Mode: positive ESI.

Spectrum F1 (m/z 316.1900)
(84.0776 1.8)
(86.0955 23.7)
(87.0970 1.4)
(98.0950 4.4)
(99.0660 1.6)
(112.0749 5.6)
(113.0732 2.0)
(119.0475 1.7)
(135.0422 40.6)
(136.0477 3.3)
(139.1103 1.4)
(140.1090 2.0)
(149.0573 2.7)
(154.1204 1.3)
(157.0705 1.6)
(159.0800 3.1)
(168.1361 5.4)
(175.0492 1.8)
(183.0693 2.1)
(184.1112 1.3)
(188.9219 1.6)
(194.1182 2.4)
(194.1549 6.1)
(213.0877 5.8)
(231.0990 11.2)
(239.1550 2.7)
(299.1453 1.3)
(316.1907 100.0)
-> [M+H]+ of C19H25NO3, probably piperettine, O=C(CCCCC=Cc1ccc2c(c1)OCO2)N1CCCCC1. Class: Benzodioxoles. (p = 0.76). Retention 265 s.
Peak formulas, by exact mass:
- 316.1907 precursor
- 231.0990 C14H15O3+ from *C(=O)CCCCC=Cc1ccc2c(c1)OCO2
- 159.0800 C11H11O+ loss of C8H15NO2
- 135.0422 C8H7O2+ loss of C11H19NO
- 119.0475 C8H7O+ loss of C11H19NO2
- 112.0749 C6H10NO+ from *C(=O)N1CCCCC1
- 98.0950 C6H12N+
- 86.0955 C5H12N+ from *N1CCCCC1
Candidates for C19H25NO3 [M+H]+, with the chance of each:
- piperettine, O=C(CCCCC=Cc1ccc2c(c1)OCO2)N1CCCCC1, p=0.76
- something else, p=0.24

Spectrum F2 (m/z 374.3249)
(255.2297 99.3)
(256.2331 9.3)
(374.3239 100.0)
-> Best ion formula, uncertain: C21H44NO4+. This scan alone may not settle the call. (p = 0.88). Retention 269 s.
Peak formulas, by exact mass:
- 374.3239 precursor
- 255.2297 C16H31O2+ loss of C5H13NO2

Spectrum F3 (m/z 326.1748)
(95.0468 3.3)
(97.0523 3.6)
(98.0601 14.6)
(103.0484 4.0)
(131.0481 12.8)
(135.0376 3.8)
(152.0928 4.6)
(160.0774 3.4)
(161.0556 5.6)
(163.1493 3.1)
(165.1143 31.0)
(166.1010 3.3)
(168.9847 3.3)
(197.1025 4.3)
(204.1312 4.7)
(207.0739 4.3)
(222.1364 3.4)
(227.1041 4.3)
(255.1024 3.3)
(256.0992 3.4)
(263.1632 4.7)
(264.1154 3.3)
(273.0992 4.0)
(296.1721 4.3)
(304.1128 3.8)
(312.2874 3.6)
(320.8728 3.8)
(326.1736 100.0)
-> Best ion formula, uncertain: C20H24NO3+. Retention 261 s.

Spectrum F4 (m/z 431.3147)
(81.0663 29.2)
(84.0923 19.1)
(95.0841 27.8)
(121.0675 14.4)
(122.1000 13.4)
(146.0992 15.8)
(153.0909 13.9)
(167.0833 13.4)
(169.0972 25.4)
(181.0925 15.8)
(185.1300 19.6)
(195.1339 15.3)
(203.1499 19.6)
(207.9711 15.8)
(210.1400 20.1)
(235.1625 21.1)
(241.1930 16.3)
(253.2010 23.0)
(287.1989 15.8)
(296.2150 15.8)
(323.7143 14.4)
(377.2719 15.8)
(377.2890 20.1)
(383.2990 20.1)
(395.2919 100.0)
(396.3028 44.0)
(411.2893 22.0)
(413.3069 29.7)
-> Composition C27H43O4+; not identified further. Retention 239 s.

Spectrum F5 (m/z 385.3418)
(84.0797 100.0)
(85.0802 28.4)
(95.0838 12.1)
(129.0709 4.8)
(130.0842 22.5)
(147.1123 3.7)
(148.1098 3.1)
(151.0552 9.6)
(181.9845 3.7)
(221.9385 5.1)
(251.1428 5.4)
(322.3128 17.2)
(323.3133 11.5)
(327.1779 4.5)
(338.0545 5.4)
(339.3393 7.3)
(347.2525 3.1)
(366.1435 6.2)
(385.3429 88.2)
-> Tentatively Lys-C16:0, CCCCCCCCCCCCCCCC(=O)NC(CCCCN)C(=O)O or a related isomer (C22H44N2O3, [M+H]+). Class: Carboxylic acids and derivatives. This scan alone may not settle the call. (p = 0.54). Retention 280 s.
Peak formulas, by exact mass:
- 385.3429 precursor
- 84.0797 C5H10N+
Candidates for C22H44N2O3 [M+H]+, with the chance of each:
- Lys-C16:0, CCCCCCCCCCCCCCCC(=O)NC(CCCCN)C(=O)O, p=0.20
- 2-amino-6-(hexadecanoylamino)hexanoic acid, CCCCCCCCCCCCCCCC(=O)NCCCCC(N)C(=O)O, p=0.07
- something else, p=0.73

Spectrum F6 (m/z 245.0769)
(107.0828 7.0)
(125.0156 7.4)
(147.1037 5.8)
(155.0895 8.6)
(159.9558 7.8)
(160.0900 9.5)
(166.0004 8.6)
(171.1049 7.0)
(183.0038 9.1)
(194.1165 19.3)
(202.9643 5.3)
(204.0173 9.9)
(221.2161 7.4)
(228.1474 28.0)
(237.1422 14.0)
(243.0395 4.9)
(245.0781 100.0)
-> Best ion formula, uncertain: C12H14NaO4+. Another ion of the same compound would help confirm this. Retention 216 s.

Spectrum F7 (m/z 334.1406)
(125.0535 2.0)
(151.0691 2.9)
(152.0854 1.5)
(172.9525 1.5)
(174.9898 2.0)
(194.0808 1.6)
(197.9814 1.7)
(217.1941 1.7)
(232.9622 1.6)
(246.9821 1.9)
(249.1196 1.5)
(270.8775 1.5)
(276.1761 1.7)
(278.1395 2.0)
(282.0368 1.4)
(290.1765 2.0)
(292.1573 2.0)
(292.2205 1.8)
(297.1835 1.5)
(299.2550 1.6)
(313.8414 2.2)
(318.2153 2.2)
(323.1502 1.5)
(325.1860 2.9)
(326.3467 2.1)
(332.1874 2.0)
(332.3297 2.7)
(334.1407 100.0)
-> Composition C19H21NNaO3+; not identified further. Another ion of the same compound would help confirm this. Retention 261 s.

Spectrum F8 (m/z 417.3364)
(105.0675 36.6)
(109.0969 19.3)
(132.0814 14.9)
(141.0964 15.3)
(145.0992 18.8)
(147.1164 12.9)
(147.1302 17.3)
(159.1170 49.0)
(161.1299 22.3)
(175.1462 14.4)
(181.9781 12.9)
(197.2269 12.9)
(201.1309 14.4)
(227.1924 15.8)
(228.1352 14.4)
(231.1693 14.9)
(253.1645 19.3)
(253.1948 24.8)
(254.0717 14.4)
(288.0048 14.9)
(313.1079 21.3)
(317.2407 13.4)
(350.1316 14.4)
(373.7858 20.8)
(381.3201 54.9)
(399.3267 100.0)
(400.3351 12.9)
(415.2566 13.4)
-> Composition C27H45O3+; not identified further. This scan alone may not settle the call. Much of the strong signal is not assigned to this ion. Retention 216 s.

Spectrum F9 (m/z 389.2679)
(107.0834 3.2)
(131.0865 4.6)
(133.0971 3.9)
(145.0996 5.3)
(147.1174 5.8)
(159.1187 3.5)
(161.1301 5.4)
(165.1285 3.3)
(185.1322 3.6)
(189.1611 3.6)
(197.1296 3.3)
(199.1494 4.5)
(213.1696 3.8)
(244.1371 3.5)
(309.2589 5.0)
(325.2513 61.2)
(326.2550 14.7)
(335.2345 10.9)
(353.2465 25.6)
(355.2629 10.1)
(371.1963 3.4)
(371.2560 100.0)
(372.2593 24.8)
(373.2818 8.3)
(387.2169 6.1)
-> Tentatively 3,12-Diketocholanic acid, CC(CCC(=O)O)C1CCC2C3CCC4CC(=O)CCC4(C)C3CC(=O)C12C or a related isomer (C24H36O4, [M+H]+). Class: Steroids and steroid derivatives. (p = 0.50). Retention 238 s.
Peak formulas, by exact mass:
- 371.2560 C24H35O3+ loss of H2O
- 353.2465 C24H33O2+ loss of 2 H2O
- 335.2345 C24H31O+ loss of 3 H2O
- 325.2513 C23H33O+ loss of CH2O2 + H2O
- 145.0996 C11H13+
Candidates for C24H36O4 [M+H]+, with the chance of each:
- 3,12-Diketocholanic acid, CC(CCC(=O)O)C1CCC2C3CCC4CC(=O)CCC4(C)C3CC(=O)C12C, p=0.32
- 7,12-Dioxo-5beta-cholan-24-oic acid, CC(CCC(=O)O)C1CCC2C3C(=O)CC4CCCCC4(C)C3CC(=O)C12C, p=0.05
- something else, p=0.63

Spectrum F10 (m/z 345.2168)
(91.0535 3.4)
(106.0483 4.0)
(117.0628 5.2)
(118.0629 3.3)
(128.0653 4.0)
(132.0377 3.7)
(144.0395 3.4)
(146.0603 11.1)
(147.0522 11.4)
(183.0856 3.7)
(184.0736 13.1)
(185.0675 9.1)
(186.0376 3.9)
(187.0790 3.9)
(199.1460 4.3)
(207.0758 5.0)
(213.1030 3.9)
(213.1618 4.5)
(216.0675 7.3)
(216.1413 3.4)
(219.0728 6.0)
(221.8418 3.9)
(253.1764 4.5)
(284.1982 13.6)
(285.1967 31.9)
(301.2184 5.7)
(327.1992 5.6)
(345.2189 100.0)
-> By mass alone: 106.0483 C3H8NO3+, 91.0535 C7H7+. Retention 220 s.

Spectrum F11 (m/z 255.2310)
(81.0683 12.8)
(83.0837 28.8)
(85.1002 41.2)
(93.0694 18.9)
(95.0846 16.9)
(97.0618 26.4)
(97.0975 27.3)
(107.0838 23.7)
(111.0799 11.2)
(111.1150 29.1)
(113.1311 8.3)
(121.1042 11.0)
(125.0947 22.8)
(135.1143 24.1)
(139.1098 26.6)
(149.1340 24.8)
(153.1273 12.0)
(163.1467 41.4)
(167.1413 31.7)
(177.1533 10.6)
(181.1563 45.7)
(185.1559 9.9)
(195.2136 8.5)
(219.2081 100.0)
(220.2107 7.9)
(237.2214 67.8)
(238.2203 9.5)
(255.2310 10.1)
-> Composition C16H31O2+; not identified further. This scan alone may not settle the call. Retention 282 s.

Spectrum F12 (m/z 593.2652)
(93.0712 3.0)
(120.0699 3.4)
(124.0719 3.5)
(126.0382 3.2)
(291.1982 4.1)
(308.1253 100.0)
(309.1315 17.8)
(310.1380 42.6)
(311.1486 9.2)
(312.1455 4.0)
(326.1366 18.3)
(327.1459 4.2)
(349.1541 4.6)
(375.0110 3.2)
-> Best ion formula, uncertain: C34H38N2NaO6+. This scan alone may not settle the call. (p = 0.69). Retention 229 s.
Peak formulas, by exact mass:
- 326.1366 C19H20NO4+
- 310.1380 C17H21NNaO3+

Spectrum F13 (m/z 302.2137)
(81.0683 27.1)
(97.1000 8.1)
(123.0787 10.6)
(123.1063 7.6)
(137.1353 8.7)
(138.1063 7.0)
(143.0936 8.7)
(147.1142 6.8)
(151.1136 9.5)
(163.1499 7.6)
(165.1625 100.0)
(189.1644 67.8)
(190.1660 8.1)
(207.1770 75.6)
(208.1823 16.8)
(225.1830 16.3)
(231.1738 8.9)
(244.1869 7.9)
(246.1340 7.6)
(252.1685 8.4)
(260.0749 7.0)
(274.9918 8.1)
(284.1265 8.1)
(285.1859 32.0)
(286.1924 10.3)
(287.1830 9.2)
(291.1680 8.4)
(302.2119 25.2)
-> Precursor loses NH3 to 285.1859. By mass alone: 165.1625 C12H21+, 97.1000 C7H13+. Retention 222 s.

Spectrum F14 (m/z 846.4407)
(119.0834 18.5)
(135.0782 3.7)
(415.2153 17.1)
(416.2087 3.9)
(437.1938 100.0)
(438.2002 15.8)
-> Tentatively Dimethyldibenzylidene sorbitol, Cc1ccc(C2OC3COC(c4ccc(C)c(C)c4)OC3C(C(O)CO)O2)cc1C or a related isomer (C24H30O6, [2M+NH4]+). Another ion of the same compound would help confirm this. (p = 0.64). Retention 242 s.
Peak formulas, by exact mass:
- 438.2002 C26H30O6+•
- 437.1938 C26H29O6+
- 415.2153 C17H35O11+

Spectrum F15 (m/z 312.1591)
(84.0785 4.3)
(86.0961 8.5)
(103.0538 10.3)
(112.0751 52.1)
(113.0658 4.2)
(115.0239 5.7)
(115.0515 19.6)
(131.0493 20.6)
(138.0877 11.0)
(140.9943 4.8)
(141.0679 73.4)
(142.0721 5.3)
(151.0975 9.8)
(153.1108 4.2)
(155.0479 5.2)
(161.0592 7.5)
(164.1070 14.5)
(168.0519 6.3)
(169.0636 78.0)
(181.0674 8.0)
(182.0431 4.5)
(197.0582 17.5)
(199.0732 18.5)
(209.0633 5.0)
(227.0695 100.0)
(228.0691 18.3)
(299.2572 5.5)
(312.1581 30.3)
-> Tentatively Piperettine, O=C(C=CC=CC=Cc1ccc2c(c1)OCO2)N1CCCCC1 (C19H21NO3, [M+H]+). Class: Benzodioxoles. (p = 0.69). Retention 259 s.
Peak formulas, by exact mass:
- 312.1581 precursor
- 227.0695 C14H11O3+ loss of C5H11N
- 199.0732 C13H11O2+ loss of C6H11NO
- 197.0582 C13H9O2+ loss of C6H13NO
- 169.0636 C12H9O+ loss of C7H13NO2
- 164.1070 C10H14NO+ loss of C9H8O2
- 161.0592 C10H9O2+ loss of C9H13NO
- 155.0479 C11H7O+ loss of C8H15NO2
- 131.0493 C9H7O+ loss of C10H15NO2
- 112.0751 C6H10NO+
- 103.0538 C8H7+
- 86.0961 C5H12N+
Candidates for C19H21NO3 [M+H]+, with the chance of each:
- Piperettine, O=C(C=CC=CC=Cc1ccc2c(c1)OCO2)N1CCCCC1, p=0.69
- something else, p=0.31

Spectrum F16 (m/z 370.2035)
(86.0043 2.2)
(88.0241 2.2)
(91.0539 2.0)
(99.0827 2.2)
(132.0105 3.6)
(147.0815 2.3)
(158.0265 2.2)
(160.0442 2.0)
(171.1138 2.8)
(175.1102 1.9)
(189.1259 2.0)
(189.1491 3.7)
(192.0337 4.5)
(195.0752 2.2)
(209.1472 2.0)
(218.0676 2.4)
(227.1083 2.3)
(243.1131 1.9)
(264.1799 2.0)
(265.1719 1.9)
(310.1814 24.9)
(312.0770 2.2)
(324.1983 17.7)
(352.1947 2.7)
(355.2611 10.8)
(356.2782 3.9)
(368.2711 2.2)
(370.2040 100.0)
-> Best ion formula, uncertain: C19H32NO4S+. This scan alone may not settle the call. (p = 0.78). Retention 212 s.
Peak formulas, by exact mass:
- 370.2040 precursor
- 324.1983 C18H30NO2S+ loss of CH2O2
- 310.1814 C17H28NO2S+ loss of C2H4O2
- 227.1083 C12H19O2S+ loss of C7H13NO2
- 189.1491 C13H19N+•
- 189.1259 C13H17O+ loss of C6H15NO3S
- 175.1102 C12H15O+ loss of C7H17NO3S
- 158.0265 C6H8NO2S+
- 132.0105 C4H6NO2S+
- 91.0539 C7H7+

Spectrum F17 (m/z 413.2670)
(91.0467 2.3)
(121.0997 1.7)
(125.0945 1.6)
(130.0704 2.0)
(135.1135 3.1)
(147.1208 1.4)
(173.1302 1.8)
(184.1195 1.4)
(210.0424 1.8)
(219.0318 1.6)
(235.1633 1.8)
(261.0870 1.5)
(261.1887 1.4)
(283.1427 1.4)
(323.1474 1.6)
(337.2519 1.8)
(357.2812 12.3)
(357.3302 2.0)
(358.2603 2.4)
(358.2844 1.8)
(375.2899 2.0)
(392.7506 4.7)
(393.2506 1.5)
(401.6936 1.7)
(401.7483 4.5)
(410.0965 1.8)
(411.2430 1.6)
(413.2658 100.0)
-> Best ion formula, uncertain: C24H38NaO4+. This scan alone may not settle the call. Retention 234 s.

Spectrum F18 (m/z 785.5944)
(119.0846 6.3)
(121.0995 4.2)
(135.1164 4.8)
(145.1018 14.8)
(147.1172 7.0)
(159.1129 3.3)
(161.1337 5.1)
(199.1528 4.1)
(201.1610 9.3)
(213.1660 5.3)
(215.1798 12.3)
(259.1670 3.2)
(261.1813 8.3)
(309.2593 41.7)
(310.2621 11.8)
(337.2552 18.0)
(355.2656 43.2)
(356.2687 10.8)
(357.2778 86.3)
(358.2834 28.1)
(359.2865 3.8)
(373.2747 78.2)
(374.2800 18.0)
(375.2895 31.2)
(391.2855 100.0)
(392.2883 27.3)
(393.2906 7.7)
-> Best ion formula, uncertain: C48H81O8+. Retention 233 s.

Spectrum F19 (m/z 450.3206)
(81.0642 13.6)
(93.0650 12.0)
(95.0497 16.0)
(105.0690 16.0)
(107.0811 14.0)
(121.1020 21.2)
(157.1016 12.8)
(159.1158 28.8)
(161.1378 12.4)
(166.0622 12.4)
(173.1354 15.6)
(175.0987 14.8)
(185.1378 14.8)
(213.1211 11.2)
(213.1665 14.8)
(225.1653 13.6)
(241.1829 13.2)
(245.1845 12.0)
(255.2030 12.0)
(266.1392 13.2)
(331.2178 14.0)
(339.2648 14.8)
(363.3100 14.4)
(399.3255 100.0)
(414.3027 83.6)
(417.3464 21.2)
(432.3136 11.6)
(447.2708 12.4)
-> Composition C26H44NO5+; not identified further. Much of the strong signal is not assigned to this ion. Retention 216 s.

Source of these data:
Species: Homo sapiens
Instrument: maXis
Clinical group: healthy
Material: feces
Extract: methanol-water (1:1)
Method: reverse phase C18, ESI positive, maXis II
Dataset: twin study
Accession: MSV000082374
